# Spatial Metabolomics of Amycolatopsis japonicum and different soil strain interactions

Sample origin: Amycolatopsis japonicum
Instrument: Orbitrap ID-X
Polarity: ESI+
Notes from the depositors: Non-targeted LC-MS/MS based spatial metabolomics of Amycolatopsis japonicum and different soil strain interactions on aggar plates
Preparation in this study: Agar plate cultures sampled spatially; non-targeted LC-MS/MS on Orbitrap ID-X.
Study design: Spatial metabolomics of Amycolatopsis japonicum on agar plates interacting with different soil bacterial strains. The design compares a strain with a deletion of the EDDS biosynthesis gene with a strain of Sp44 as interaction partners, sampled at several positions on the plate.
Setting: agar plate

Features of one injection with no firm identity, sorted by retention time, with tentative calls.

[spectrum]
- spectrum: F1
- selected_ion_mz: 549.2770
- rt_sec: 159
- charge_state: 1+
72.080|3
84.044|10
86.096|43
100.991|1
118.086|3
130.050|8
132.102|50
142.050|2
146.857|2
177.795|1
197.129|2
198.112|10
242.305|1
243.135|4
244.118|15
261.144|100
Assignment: Fragments with one fitting formula: 132.102 C6H14NO2+, 130.050 C5H8NO3+, 86.096 C5H12N+, 84.044 C4H6NO+. Commonly read as 86.096 (leucine or isoleucine immonium), though other structures fit.

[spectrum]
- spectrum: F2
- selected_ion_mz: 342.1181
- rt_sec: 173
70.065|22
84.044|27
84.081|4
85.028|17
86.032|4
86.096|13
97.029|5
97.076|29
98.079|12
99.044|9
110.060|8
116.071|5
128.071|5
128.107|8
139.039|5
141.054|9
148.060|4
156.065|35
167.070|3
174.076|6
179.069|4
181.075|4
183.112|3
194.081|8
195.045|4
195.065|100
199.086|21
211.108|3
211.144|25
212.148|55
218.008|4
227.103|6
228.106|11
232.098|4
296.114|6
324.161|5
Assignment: Assigned ions: 195.065 C10H11O4+, 156.065 C7H10NO3+, 84.044 C4H6NO+, 70.065 C4H8N+. Tentative composition C15H20NO8+.

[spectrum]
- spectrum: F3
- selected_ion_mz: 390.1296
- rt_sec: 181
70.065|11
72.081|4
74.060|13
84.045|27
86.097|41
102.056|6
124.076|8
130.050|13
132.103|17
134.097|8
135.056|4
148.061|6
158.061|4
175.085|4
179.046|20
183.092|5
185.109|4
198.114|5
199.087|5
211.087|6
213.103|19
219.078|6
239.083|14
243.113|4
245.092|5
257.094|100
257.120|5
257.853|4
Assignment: Fragments with one fitting formula: 134.097 C9H12N+, 86.097 C5H12N+, 84.045 C4H6NO+, 74.060 C3H8NO+, 70.065 C4H8N+. Commonly read as 86.097 (leucine or isoleucine immonium), 84.045 (glutamate or glutamine fragment), though other structures fit.

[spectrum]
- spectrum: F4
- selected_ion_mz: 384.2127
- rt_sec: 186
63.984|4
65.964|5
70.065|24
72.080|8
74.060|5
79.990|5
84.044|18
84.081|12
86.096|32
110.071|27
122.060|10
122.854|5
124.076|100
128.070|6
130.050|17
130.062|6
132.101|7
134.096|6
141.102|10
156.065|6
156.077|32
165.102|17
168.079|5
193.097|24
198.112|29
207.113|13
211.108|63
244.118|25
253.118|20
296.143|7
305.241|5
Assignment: Fragment formulas: 211.108 C10H15N2O3+, 156.077 C6H10N3O2+, 124.076 C7H10NO+. Tentative composition C18H30N3O6+.

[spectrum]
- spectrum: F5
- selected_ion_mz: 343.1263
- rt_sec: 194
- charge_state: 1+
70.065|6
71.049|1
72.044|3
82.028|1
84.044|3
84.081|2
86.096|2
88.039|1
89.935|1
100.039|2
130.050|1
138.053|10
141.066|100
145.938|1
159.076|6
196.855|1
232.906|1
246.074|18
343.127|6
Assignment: Likely formula C16H20N2O5 ([M+Na]+, ion C16H20N2NaO5+). Likely class: Carboxylic acids and derivatives. This ion alone may not settle the call.

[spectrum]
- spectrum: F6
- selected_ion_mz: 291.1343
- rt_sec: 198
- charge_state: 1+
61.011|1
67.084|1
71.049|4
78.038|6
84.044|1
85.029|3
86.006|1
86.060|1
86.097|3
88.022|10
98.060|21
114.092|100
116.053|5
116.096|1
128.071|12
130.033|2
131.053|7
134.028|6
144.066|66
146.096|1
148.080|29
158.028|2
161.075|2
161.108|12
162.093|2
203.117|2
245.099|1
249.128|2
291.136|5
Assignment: Fragments: 128.071 C6H10NO2+, 114.092 C6H12NO+, 98.060 C5H8NO+. Tentative composition C15H19N2O4+.

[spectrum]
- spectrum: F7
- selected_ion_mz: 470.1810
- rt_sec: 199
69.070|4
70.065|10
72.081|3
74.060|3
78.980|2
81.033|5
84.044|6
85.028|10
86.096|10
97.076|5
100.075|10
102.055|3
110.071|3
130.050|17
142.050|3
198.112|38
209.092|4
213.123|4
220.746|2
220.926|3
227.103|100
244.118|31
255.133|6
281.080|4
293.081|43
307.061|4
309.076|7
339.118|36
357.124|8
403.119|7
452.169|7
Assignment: Tentative composition C25H28NO8+. This scan alone may not settle the call.

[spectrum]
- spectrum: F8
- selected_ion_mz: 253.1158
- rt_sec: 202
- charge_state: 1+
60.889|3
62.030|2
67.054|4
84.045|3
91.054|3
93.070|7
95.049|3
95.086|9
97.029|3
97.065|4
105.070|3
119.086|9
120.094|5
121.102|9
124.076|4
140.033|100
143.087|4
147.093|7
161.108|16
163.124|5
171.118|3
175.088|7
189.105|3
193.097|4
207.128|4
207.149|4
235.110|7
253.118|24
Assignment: Ion formula C10H18N2NaO4+; adduct and structure open. This ion alone may not settle the call.

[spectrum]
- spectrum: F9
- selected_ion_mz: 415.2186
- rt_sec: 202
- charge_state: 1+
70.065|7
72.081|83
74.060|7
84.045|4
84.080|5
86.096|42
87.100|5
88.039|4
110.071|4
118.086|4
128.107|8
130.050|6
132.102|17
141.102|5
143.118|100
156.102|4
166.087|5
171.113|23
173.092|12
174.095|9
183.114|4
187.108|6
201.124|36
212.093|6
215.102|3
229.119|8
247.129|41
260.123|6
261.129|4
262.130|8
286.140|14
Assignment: Main product ions: 143.118 C7H15N2O+, 86.096 C5H12N+, 72.081 C4H10N+. Tentative composition C18H31N4O7+.

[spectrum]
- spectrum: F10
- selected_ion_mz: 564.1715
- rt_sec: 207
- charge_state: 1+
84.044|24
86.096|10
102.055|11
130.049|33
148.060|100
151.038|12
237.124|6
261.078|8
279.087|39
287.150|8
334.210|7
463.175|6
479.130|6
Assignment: Fragment formulas: 148.060 C5H10NO4+, 130.049 C5H8NO3+, 84.044 C4H6NO+. Tentative composition C26H30NO13+.

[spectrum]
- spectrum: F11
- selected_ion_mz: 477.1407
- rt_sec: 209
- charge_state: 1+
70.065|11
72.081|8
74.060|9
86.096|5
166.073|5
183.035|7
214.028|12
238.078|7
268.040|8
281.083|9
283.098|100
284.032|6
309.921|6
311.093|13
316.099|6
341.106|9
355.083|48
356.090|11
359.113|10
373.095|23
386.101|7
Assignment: Formula candidates: C24H21N4O7+, score 0.14. Fragments with one fitting formula: 74.060 C3H8NO+, 72.081 C4H10N+, 70.065 C4H8N+.

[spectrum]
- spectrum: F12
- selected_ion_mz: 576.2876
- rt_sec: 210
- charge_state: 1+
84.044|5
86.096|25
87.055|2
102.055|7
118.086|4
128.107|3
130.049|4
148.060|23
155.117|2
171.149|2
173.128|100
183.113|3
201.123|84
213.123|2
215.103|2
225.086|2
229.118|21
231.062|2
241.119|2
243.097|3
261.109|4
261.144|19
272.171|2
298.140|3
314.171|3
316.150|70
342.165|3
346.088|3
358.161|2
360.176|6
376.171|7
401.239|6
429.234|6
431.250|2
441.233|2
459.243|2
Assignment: Fragment formulas: 201.123 C9H17N2O3+, 173.128 C8H17N2O2+. Likely formula C24H41N5O11 ([M+H]+, ion C24H42N5O11+).
Chance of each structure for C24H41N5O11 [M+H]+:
- CCC(C)C(NC(=O)C(N)CO)C(=O)NC(CC(=O)O)C(=O)NC(CC(C)C)C(=O)NC(CCC(=O)O)C(=O)O (in silico) (9%)
- CC(C)CC(NC(=O)C(NC(=O)C(NC(=O)C(N)CC(=O)O)C(C)O)C(C)C)C(=O)NC(CCC(=O)O)C(=O)O (4%)
- CCC(C)C(NC(=O)C(N)CO)C(=O)NC(CC(=O)O)C(=O)NC(CCC(=O)O)C(=O)NC(CC(C)C)C(=O)O (in silico) (3%)
- none of these (84%)

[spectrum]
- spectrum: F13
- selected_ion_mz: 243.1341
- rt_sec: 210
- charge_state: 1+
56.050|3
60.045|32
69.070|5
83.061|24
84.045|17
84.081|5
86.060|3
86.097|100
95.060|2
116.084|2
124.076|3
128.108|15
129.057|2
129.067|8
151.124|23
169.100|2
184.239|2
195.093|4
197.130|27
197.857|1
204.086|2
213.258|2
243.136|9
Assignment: Fragments: 86.097 C5H12N+, 84.045 C4H6NO+, 83.061 C4H7N2+, 60.045 C2H6NO+. Likely formula C11H18N2O4 ([M+H]+, ion C11H19N2O4+). Likely class: Carboxylic acids and derivatives.

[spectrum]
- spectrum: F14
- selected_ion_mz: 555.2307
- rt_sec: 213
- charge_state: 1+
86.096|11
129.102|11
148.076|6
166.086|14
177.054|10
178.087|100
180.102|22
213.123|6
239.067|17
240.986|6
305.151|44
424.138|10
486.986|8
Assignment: Fragments with one fitting formula: 166.086 C9H12NO2+, 129.102 C6H13N2O+, 86.096 C5H12N+.

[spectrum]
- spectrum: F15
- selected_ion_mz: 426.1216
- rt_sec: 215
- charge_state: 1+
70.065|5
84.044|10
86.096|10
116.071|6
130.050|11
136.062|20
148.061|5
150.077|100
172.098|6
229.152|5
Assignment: Fragments with one fitting formula: 150.077 C6H8N5+, 136.062 C5H6N5+, 130.050 C5H8NO3+, 86.096 C5H12N+, 84.044 C4H6NO+. Commonly read as 136.062 (protonated adenine), though other structures fit.
